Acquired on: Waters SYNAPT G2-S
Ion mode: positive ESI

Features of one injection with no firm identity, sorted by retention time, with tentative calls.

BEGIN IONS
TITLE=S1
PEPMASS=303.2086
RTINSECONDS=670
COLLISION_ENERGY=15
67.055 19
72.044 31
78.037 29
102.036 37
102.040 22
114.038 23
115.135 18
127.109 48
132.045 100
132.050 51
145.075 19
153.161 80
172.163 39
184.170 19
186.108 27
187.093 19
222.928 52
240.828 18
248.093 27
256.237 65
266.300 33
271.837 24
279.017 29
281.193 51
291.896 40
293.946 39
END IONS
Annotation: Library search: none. Formula: undetermined.

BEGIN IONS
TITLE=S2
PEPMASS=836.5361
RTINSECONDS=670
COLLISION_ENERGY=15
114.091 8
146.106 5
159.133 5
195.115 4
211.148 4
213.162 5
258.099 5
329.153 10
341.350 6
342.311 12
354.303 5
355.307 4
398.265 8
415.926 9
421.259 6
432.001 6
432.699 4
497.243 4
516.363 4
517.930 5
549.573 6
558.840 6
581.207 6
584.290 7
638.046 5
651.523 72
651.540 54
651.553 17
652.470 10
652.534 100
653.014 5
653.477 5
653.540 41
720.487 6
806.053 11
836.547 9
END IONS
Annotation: Best ion formula, uncertain: C46H79NO10P+. A better scan would help confirm this.

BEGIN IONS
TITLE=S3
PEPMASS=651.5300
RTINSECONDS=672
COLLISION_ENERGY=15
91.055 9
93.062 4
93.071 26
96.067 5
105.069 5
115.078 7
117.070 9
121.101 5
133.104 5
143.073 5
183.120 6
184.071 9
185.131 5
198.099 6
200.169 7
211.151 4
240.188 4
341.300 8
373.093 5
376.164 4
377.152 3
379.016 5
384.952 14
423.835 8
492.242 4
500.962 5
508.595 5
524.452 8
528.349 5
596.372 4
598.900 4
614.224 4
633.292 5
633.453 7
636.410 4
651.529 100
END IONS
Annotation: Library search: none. Formula: undetermined.

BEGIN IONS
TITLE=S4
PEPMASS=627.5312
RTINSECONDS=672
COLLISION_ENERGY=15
69.070 1
81.071 5 C6H9+
91.055 3 C7H7+
93.069 2
95.084 4 C7H11+
109.100 1
117.071 2
119.084 6 C9H11+
123.115 2
129.069 1
133.102 2 C10H13+
143.086 2
145.099 1
147.116 1
149.093 1
161.134 2 C12H17+
199.146 2
201.160 2
203.178 2
204.183 1
219.207 1
267.265 1
269.225 3 C20H29+
270.225 1
275.196 1
285.275 1
341.303 52 C21H41O3+
342.307 14
395.306 1
395.314 2 C24H43O4+
535.481 1
553.248 2
627.530 100 C41H71O4+ precursor
END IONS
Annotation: Best ion formula, uncertain: C41H71O4+.

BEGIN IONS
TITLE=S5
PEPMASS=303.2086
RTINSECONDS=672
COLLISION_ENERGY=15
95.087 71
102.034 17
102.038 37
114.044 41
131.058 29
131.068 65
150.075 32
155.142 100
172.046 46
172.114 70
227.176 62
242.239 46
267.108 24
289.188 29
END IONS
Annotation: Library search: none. Candidate ion formulas, none certain: C15H31N2O2S+ (60% of fragment height).

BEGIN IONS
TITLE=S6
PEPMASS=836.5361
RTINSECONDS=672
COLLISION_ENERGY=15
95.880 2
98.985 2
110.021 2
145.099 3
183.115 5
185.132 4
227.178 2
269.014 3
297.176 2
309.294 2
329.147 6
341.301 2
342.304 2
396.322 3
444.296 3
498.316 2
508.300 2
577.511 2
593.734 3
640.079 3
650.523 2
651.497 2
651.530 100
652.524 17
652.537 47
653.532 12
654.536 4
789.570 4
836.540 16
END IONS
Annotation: Best ion formula, uncertain: C46H79NO10P+.

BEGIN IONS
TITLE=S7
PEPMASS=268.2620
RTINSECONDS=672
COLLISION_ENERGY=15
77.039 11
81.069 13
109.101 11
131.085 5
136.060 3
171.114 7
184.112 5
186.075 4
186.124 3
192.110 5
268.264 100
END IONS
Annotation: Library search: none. Candidate ion formulas, none certain: C17H34NO+ (49% of fragment height). Under C17H34NO+: assigned ions: 109.101 C8H13+, 81.069 C6H9+, 77.039 C6H5+.

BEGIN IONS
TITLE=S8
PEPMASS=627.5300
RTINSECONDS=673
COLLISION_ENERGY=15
63.071 2
67.053 1
79.054 2
81.070 3 C6H9+
91.054 5 C7H7+
105.069 3 C8H9+
107.083 1
109.102 3 C8H13+
119.084 6 C9H11+
123.117 3 C9H15+
129.069 1
131.083 3 C10H11+
133.101 4 C10H13+
145.100 2
157.100 2 C12H13+
161.132 2
203.175 1
284.048 2
295.903 1
331.245 2
332.348 2
338.708 1
341.304 51 C21H41O3+
342.306 13
382.361 2
384.326 3
395.313 6 C24H43O4+
396.313 1
467.676 1
470.375 1
478.328 1
533.834 1
534.518 1
540.473 1
572.673 2
627.531 100 C41H71O4+ precursor
END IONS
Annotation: Best ion formula, uncertain: C41H71O4+.

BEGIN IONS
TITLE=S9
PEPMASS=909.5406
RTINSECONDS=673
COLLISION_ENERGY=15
172.887 5
185.041 3
203.775 4
223.061 4 C11H11O5+
265.005 5
283.017 100
284.020 6
339.287 3
341.305 6 C21H41O3+
343.190 3
361.310 3
362.655 6
395.316 4
421.250 3
466.266 5
477.315 3
483.259 3
483.903 5
490.922 8
512.976 3
599.107 3
604.608 3
627.428 3
627.522 4
627.534 8
628.527 6
628.540 5
649.509 40
650.516 3
715.804 3
764.894 3
843.716 7
878.457 4
888.266 5
904.783 3
909.538 79 C47H83NaO13P+ precursor
END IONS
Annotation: Best ion formula, uncertain: C47H83NaO13P+. Estimated probability 0.65.

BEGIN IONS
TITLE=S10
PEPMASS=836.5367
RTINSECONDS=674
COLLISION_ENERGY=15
107.087 3
119.086 3
155.008 3
155.086 6 C12H11+
200.970 2
213.165 6 C16H21+
293.223 5
310.066 3
329.153 5
340.669 3
341.303 6 C21H41O3+
354.299 4
385.271 2
445.892 3
485.915 3
487.022 3
508.291 4
534.506 4 C38H64N+
553.615 3
563.355 3
596.437 2
632.530 4
635.482 2
651.532 100
652.531 54
652.892 2
653.534 9
653.548 12 C43H73O4+
654.542 4
712.543 3
713.740 5
727.580 2
749.491 2
766.845 8
779.937 2
836.532 5 C46H79NO10P+ precursor
END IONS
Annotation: Best ion formula, uncertain: C46H79NO10P+. Estimated probability 0.70.

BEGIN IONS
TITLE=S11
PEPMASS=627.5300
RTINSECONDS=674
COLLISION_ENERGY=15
67.055 1
81.070 1
91.053 3 C7H7+
92.058 1
93.071 1
95.086 2 C7H11+
105.071 3 C8H9+
107.085 1
109.101 1
117.069 3 C9H9+
119.087 3
121.101 2
129.069 2 C10H9+
130.077 1
131.085 1
133.101 2 C10H13+
143.084 3 C11H11+
167.084 1
173.131 1
189.165 2 C14H21+
203.176 2
269.221 1
269.229 2
339.280 2
339.289 1
341.303 42 C21H41O3+
342.010 1
342.305 11
343.303 1
343.310 1
385.773 1
395.298 1
395.313 4 C24H43O4+
426.131 1
618.132 1
627.531 100 C41H71O4+ precursor
END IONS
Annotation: Best ion formula, uncertain: C41H71O4+.

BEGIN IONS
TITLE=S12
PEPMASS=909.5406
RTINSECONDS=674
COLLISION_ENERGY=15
117.068 3
120.968 3
203.055 5 C8H11O6+
215.010 3
261.125 4
265.005 2
283.018 100
285.026 3
287.963 3
347.375 2
349.743 3
361.276 3
375.214 3
410.979 3
590.739 6
623.299 2
625.265 2
627.534 13
628.524 2
628.533 7
633.643 5
649.513 23
650.515 13
651.544 2
671.490 3
684.988 3
706.324 2
878.102 3
883.651 3
909.541 95 C47H83NaO13P+ precursor
END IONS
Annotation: Likely formula C47H83O13P ([M+Na]+, ion C47H83NaO13P+). Class: Glycerophospholipids. Estimated probability 0.79.

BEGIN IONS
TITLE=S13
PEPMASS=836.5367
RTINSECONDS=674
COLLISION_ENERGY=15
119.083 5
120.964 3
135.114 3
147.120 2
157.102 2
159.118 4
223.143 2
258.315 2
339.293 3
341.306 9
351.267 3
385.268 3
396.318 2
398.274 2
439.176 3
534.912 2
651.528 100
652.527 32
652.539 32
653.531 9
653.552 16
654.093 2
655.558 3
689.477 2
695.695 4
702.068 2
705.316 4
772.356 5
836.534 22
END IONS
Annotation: Best ion formula, uncertain: C46H79NO10P+.

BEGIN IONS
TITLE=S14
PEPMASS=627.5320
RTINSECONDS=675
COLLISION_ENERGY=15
81.070 3 C6H9+
91.055 6 C7H7+
93.069 1
95.086 4 C7H11+
105.072 1
109.102 4 C8H13+
117.070 2 C9H9+
119.082 1
119.086 2 C9H11+
120.091 1
121.100 1
131.086 3 C10H11+
133.097 1
133.102 2 C10H13+
135.118 1
145.100 1
147.118 3 C11H15+
155.085 1
157.100 1
171.116 3 C13H15+
189.958 1
199.148 1
203.179 7 C15H23+
215.178 2 C16H23+
227.181 1
269.222 5 C20H29+
270.231 1
271.245 1
323.186 1
341.303 44 C21H41O3+
342.306 16
392.256 1
395.314 4 C24H43O4+
400.316 2
469.697 1
627.530 100 C41H71O4+ precursor
END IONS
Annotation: Best ion formula, uncertain: C41H71O4+.

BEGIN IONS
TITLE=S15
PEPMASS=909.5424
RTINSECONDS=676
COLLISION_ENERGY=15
67.055 3 C5H7+
91.055 2 C7H7+
175.147 1
194.094 2
203.022 1
203.052 3
203.180 2
265.000 4
265.010 5
283.017 58
284.022 10
341.296 4
341.305 4 C21H41O3+
492.392 1
509.651 1
551.211 1
552.026 2
627.532 11
628.516 2
628.532 5
628.547 3
643.222 1
648.939 2
649.513 28
650.516 16
650.574 2
651.513 2
706.584 3
748.479 2
781.545 2
820.116 2
843.757 3
853.361 2
858.528 2
892.408 2
909.541 100 C47H83NaO13P+ precursor
END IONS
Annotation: Likely formula C47H83O13P ([M+Na]+, ion C47H83NaO13P+). Class: Glycerophospholipids. Estimated probability 0.80.

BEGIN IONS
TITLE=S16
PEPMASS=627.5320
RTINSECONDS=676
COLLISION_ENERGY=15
79.056 1
81.070 2 C6H9+
91.053 7 C7H7+
93.070 1
95.085 6 C7H11+
105.070 3 C8H9+
106.071 1
109.101 1
117.071 1
119.086 1
129.069 1
131.087 5 C10H11+
133.102 2 C10H13+
143.085 3 C11H11+
145.100 2
147.115 3 C11H15+
149.134 1
157.102 2 C12H13+
158.105 1
181.078 1
199.153 1
201.126 1
203.177 1
267.267 2
269.227 3 C20H29+
339.284 1
341.302 49 C21H41O3+
341.859 2
342.306 18
423.843 1
627.530 100 C41H71O4+ precursor
END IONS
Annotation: Best ion formula, uncertain: C41H71O4+.
